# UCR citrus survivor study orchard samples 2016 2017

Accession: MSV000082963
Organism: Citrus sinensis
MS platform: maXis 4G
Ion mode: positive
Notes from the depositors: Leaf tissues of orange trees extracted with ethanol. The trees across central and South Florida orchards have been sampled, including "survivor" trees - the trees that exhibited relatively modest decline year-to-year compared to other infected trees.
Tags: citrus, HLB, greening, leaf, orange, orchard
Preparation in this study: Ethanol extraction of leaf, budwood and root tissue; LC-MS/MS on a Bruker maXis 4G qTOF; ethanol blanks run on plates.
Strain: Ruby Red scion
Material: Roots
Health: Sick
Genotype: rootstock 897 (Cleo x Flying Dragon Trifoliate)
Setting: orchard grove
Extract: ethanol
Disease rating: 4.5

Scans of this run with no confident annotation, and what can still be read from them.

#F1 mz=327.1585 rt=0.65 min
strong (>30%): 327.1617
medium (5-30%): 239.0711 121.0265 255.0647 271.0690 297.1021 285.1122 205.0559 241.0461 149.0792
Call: Neutral losses: C3H6 to 285.1122. No formula scored well. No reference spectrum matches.

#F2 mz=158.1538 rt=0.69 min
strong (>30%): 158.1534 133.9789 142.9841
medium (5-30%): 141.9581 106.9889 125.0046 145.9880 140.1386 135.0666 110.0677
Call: Tentative composition C9H20NO+. Much of the strong signal is not assigned to this ion.

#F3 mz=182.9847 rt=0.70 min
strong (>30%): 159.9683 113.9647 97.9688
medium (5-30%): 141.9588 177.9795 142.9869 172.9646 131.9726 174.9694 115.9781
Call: Likely inorganic or metal-containing ion.

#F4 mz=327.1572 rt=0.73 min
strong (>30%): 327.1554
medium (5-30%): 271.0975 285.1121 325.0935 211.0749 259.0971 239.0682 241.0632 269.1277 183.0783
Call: The ion is C20H23O4+. This scan alone may not settle the call.

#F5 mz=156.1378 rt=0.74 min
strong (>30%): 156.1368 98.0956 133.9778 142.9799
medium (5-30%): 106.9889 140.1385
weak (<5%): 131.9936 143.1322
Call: Tentative composition C9H18NO+.

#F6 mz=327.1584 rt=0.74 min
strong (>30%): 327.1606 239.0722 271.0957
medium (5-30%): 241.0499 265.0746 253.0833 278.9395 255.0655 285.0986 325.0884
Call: Neutral losses: C4H8 to 271.0957. Tentative composition C20H23O4+.

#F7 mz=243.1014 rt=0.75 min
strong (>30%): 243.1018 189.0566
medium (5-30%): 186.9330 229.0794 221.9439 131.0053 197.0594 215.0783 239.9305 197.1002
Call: Neutral losses: C2H6O to 197.0594. The ion is C15H15O3+. This scan alone may not settle the call.

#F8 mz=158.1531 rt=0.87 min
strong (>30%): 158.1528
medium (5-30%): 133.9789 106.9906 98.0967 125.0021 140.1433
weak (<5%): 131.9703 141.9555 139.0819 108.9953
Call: Fragments with one fitting formula: 140.1433 C9H18N+, 98.0967 C6H12N+. No formula scored well. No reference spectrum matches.

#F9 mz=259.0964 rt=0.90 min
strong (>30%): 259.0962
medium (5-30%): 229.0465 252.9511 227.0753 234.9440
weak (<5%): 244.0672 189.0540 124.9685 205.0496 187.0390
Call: The ion is C15H15O4+.

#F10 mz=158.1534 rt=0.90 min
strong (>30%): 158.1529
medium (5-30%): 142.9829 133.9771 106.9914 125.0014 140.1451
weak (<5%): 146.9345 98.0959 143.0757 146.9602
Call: Fragments with one fitting formula: 98.0959 C6H12N+. No formula scored well. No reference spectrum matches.

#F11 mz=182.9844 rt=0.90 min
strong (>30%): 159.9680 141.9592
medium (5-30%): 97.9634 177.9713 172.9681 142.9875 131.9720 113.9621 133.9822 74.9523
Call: Likely inorganic or metal-containing ion.

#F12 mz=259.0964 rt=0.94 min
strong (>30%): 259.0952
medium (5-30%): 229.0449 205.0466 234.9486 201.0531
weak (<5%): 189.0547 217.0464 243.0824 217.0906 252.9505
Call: Tentative composition C15H15O4+.

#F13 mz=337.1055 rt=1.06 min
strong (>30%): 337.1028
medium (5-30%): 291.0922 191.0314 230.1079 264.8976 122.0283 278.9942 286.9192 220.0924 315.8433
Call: Tentative composition C18H18NaO5+. This scan alone may not settle the call.

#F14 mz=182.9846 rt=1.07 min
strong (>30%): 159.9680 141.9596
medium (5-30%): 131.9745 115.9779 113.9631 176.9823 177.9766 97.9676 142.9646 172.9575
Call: Likely inorganic or metal-containing ion.

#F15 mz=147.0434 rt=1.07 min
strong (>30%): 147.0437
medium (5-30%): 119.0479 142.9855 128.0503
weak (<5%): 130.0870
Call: Neutral losses: CO to 119.0479. Tentative composition C9H7O2+. Possibly formed in the source.
